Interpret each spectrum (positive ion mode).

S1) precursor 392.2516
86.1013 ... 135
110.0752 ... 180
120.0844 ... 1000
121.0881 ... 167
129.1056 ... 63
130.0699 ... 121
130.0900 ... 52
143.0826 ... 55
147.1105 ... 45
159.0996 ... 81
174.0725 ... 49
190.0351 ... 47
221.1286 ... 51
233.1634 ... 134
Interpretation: The ion is C21H34N3O4+. Much of the strong signal is not assigned to this ion. RT 4.1 min.

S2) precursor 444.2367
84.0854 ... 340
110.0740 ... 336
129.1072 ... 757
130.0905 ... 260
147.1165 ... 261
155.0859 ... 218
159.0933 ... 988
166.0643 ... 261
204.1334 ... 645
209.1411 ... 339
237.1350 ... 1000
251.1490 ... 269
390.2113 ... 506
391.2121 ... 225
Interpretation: By mass alone: 155.0859 C12H11+, 147.1165 C11H15+. RT 4.1 min.

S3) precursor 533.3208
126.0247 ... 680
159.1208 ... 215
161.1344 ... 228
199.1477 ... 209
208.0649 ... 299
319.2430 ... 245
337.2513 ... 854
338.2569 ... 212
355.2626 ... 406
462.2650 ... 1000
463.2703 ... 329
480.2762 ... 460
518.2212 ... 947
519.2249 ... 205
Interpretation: C26H49N2O7S+; most likely C26H45NO7S as [M+NH4]+. No structure assigned. Class: Steroids and steroid derivatives. Confidence 0.95. RT 4.1 min.
Candidates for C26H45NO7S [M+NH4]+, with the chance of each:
0.27 taurohyocholic acid, CC(CCC(=O)NCCS(=O)(=O)O)C1CCC2C3C(O)C(O)C4CC(O)CCC4(C)C3CCC12C
0.05 CC(CCC(=O)NCCS(=O)(=O)O)C1CCC2C3(O)CCC4CC(O)CCC4(C)C3CC(O)C12C
0.04 CC(CCC(=O)NCCS(=O)(=O)O)C1CCC2(O)C3C(O)CC4CC(O)CCC4(C)C3CCC12C
0.64 something else

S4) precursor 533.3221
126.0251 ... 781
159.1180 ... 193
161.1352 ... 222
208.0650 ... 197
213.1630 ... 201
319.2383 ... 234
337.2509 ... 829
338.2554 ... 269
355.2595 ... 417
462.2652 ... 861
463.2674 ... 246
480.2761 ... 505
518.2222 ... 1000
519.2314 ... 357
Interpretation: The ion is C26H49N2O7S+. Class: Steroids and steroid derivatives. Confidence 0.99. RT 4.1 min.

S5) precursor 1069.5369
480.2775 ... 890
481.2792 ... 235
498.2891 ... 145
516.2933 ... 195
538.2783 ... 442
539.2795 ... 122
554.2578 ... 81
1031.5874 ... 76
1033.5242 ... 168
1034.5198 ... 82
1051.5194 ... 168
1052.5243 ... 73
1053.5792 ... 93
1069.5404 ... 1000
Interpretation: Best ion formula, uncertain: C52H90KN2O14S2+. Another ion of the same compound would help confirm this. Confidence 0.73. RT 4.1 min.

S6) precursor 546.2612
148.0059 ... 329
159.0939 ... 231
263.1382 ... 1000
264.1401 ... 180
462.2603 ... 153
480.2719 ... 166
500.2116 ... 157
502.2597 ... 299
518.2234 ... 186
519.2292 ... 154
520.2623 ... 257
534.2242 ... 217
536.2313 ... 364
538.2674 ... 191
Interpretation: No annotation. RT 4.3 min.

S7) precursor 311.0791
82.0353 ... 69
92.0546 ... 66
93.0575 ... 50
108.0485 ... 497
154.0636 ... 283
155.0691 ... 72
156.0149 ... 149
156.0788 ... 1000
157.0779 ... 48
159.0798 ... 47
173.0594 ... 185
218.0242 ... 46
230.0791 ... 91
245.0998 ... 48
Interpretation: Likely Sulfadimethoxine, COc1cc(NS(=O)(=O)c2ccc(N)cc2)nc(OC)n1 (C12H14N4O4S, [M+H]+). Class: Benzene and substituted derivatives. Confidence 0.77. RT 4.3 min.
Candidates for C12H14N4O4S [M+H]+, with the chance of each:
0.77 Sulfadimethoxine, COc1cc(NS(=O)(=O)c2ccc(N)cc2)nc(OC)n1
0.08 Sulfadoxine, COc1ncnc(NS(=O)(=O)c2ccc(N)cc2)c1OC
0.07 sulphamoprine, COc1cc(OC)nc(NS(=O)(=O)c2ccc(N)cc2)n1
0.08 something else

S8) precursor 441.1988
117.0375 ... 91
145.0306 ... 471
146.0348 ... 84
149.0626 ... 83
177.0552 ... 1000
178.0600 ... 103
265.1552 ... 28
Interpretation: Likely Diferuloyl putrescine, COc1cc(C=CC(=O)NCCCCNC(=O)C=Cc2ccc(O)c(OC)c2)ccc1O (C24H28N2O6, [M+H]+). Class: Cinnamic acids and derivatives. This scan alone may not settle the call. Confidence 0.78. RT 4.3 min.
Candidates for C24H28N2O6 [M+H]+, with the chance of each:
0.78 Diferuloyl putrescine, COc1cc(C=CC(=O)NCCCCNC(=O)C=Cc2ccc(O)c(OC)c2)ccc1O
0.22 something else

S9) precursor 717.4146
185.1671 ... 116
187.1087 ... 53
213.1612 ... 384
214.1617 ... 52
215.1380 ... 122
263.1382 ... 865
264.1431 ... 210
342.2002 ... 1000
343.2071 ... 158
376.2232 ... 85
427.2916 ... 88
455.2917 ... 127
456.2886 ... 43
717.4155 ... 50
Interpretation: C36H57N6O9+; most likely C36H56N6O9 as [M+H]+. No structure assigned. Confidence 0.87. RT 4.3 min.

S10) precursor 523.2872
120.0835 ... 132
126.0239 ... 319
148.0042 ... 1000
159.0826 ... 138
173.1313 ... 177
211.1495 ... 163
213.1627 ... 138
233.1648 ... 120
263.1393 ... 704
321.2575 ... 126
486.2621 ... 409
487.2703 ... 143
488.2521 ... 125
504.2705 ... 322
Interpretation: Losses from the precursor: H2O + NH3 to 488.2521, 2 H2O to 487.2703. RT 4.4 min.

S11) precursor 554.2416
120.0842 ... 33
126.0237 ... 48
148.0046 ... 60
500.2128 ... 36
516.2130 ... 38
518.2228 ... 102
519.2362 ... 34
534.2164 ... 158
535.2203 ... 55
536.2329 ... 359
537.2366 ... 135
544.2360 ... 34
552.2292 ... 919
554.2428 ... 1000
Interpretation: Candidate ion formulas, none certain: C27H42NO7P2+ (score 0.85, explains 66%). The first would be C27H41NO7P2 as [M+H]+. Under C27H42NO7P2+: fragment formulas: 536.2329 C27H40NO6P2+, 518.2228 C27H38NO5P2+. Losses from the precursor: 2 H2O to 518.2228. RT 4.4 min.

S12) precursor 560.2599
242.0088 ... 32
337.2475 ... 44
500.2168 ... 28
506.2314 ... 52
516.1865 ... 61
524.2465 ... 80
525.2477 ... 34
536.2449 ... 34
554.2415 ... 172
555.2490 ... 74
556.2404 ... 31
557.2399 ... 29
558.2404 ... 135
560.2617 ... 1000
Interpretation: Losses from the precursor: 3 H2O to 506.2314. RT 4.7 min.

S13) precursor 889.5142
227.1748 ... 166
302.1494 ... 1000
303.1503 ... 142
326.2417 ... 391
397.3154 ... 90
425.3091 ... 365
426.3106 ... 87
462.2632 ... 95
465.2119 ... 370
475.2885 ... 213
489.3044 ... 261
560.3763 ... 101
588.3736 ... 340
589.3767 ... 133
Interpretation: Fragment formulas: 302.1494 C16H20N3O3+, 227.1748 C12H23N2O2+. [M+H]+ of C47H68N8O9; a weak lead is CC(C)CC(N)C(=O)NC(CC(C)C)C(=O)NC(C(=O)NC(C(=O)NC(Cc1ccc(O)cc1)C(=O)N1CCCC1C(=O)NC(Cc1c[nH]c2ccccc12)C(=O)O)C(C)C)C(C)C or something close to it. Class: Polypeptides. Confidence 0.66. RT 4.7 min.
Candidates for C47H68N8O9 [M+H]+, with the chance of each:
0.66 CC(C)CC(N)C(=O)NC(CC(C)C)C(=O)NC(C(=O)NC(C(=O)NC(Cc1ccc(O)cc1)C(=O)N1CCCC1C(=O)NC(Cc1c[nH]c2ccccc12)C(=O)O)C(C)C)C(C)C
0.34 something else

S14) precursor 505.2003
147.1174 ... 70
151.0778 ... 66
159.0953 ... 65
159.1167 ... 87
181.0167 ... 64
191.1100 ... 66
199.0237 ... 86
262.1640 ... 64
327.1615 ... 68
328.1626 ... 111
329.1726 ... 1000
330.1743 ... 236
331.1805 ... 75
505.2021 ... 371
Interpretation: C24H34NaO10+; most likely C24H34O10 as [M+Na]+. No structure assigned. This scan alone may not settle the call. Confidence 0.87. RT 4.8 min.

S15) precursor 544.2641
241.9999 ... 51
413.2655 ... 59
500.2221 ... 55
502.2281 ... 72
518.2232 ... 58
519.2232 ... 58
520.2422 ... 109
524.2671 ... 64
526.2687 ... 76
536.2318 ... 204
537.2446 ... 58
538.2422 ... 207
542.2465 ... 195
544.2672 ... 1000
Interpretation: Unassigned. RT 5.0 min.

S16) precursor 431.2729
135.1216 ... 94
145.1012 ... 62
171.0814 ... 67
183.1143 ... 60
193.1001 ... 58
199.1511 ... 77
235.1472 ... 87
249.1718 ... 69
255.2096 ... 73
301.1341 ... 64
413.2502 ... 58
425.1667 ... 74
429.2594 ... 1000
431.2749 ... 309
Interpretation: Best ion formula, uncertain: C24H40NaO5+. This scan alone may not settle the call. RT 5.1 min.

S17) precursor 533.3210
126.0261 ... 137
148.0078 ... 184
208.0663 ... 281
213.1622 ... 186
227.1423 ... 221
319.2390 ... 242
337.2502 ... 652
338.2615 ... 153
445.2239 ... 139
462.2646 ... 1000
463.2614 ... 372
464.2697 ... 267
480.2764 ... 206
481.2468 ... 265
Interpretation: Peaks explained: 463.2614 C25H39N2O4S+, 319.2390 C19H31N2O2+, 227.1423 C16H19O+. Likely Taurocholic acid, CC(CCC(=O)NCCS(=O)(=O)O)C1CCC2C3C(O)CC4CC(O)CCC4(C)C3CC(O)C12C or a close isomer (C26H45NO7S, [M+NH4]+). Class: Steroids and steroid derivatives. Confidence 0.84. RT 5.1 min.
Candidates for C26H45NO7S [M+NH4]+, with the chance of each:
0.10 CC(CCC(=O)NCCS(=O)(=O)O)C1CCC2C3(O)CCC4CC(O)CCC4(C)C3CC(O)C12C
0.07 Taurocholic acid, CC(CCC(=O)NCCS(=O)(=O)O)C1CCC2C3C(O)CC4CC(O)CCC4(C)C3CC(O)C12C
0.83 something else

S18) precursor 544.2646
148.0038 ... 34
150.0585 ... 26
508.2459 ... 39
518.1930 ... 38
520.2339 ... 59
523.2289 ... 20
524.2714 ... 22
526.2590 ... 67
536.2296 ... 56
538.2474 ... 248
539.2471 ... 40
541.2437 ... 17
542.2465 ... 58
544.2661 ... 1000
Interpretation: Losses from the precursor: H2O to 526.2590, 2 H2O to 508.2459. RT 5.1 min.

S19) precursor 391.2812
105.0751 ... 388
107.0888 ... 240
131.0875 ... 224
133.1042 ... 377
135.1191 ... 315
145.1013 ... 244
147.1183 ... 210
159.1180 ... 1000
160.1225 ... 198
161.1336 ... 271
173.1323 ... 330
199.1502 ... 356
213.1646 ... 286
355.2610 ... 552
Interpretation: The ion is C24H39O4+. This scan alone may not settle the call. RT 5.1 min.

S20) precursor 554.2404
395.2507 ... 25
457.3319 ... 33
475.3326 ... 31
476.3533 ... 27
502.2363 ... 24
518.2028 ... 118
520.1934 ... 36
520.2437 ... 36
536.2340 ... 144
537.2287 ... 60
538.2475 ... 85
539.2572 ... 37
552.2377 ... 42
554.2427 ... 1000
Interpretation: Losses from the precursor: H2O to 536.2340. RT 5.2 min.

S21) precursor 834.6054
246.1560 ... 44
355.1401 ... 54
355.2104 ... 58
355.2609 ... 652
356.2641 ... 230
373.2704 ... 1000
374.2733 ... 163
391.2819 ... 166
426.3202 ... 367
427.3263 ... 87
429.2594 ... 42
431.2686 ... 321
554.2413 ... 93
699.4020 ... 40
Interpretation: Best ion formula, uncertain: C48H84NO10+. RT 5.4 min.

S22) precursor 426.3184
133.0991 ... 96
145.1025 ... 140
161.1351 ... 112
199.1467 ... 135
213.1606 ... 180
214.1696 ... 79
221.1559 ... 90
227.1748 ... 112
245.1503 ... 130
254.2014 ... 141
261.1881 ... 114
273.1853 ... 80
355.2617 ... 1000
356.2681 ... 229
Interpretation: The ion is C24H44NO5+. This scan alone may not settle the call. RT 5.5 min.

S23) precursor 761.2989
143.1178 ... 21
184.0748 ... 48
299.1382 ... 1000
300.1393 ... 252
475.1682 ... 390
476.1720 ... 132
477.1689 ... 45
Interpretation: [M+H]+ of C39H44N4O12; a weak lead is Bilirubin glucuronide, C=CC1=C(C)C(=Cc2[nH]c(Cc3[nH]c(C=C4NC(=O)C(C)=C4C=C)c(C)c3CCC(=O)O)c(CCC(=O)OC3OC(C(=O)O)C(O)C(O)C3O)c2C)NC1=O or something close to it. Class: Tetrapyrroles and derivatives. Confidence 0.52. RT 5.7 min.
Candidates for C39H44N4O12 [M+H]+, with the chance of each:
0.23 Bilirubin glucuronide, C=CC1=C(C)C(=Cc2[nH]c(Cc3[nH]c(C=C4NC(=O)C(C)=C4C=C)c(C)c3CCC(=O)O)c(CCC(=O)OC3OC(C(=O)O)C(O)C(O)C3O)c2C)NC1=O
0.21 mono(glucosyluronic acid)bilirubin, C=CC1=C(C)C(=Cc2[nH]c(Cc3[nH]c(C=C4NC(=O)C(C)=C4C=C)c(C)c3CCC(=O)OC3OC(C(=O)O)C(O)C(O)C3O)c(CCC(=O)O)c2C)NC1=O
0.03 C=CC1=C(C)C(=Cc2[nH]c(Cc3[nH]c(C=C4NC(=O)C(C)=C4C=C)c(C)c3CCC(=O)O)c(CCC(=O)OC3C(O)C(O)OC(C(=O)O)C3O)c2C)NC1=O
0.03 C=CC1=C(C)C(=Cc2[nH]c(Cc3[nH]c(C=C4NC(=O)C(C)=C4C=C)c(C)c3CCC(=O)O)c(CCC(=O)OC3C(O)OC(C(=O)O)C(O)C3O)c2C)NC1=O
0.50 something else

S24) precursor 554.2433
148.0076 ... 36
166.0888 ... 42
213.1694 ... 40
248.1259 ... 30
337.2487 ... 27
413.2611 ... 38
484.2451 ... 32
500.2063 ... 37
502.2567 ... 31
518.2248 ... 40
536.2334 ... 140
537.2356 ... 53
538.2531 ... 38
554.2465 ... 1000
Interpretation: Losses from the precursor: 2 H2O to 518.2248. RT 5.7 min.

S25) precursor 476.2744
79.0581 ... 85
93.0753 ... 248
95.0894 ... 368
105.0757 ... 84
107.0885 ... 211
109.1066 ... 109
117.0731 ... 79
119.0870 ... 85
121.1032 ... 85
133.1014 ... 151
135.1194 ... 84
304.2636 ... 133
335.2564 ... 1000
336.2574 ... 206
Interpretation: Best ion formula, uncertain: C23H43NO7P+. Class: Glycerophospholipids. Confidence 0.81. RT 6.0 min.

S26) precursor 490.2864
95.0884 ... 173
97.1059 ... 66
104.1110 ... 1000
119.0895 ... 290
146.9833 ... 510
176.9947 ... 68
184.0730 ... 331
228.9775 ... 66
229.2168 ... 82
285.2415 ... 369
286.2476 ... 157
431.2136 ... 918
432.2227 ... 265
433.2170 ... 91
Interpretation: The ion is C22H46NNaO7P+. This scan alone may not settle the call. RT 6.0 min.

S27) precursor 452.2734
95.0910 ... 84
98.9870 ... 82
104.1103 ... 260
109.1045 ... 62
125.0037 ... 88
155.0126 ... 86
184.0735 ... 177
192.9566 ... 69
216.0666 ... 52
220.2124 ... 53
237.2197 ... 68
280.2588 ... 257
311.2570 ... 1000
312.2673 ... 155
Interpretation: The ion is C21H43NO7P+. Class: Glycerophospholipids. This scan alone may not settle the call. Confidence 0.96. RT 6.1 min.

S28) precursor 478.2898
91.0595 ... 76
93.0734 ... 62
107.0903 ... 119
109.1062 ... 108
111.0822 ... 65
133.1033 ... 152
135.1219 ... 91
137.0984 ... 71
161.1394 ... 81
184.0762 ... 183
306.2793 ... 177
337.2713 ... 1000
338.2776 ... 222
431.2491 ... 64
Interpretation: Peaks explained: 306.2793 C20H36NO+, 184.0762 C12H10NO+. The ion is C23H45NO7P+. RT 6.2 min.

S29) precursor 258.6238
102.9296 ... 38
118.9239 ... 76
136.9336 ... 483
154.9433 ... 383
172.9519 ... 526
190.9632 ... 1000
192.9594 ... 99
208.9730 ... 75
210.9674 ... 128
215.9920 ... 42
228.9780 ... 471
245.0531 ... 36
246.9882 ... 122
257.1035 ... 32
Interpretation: Likely inorganic or metal-containing ion. Confidence 0.80. RT 6.2 min.

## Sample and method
Source: Mus musculus
Instrument: maXis 4G
Extract: methanol-water (7:3)
Treatment: PLT bile acid gavage
Material: duodenum
Title: Bile acids gavage experiment
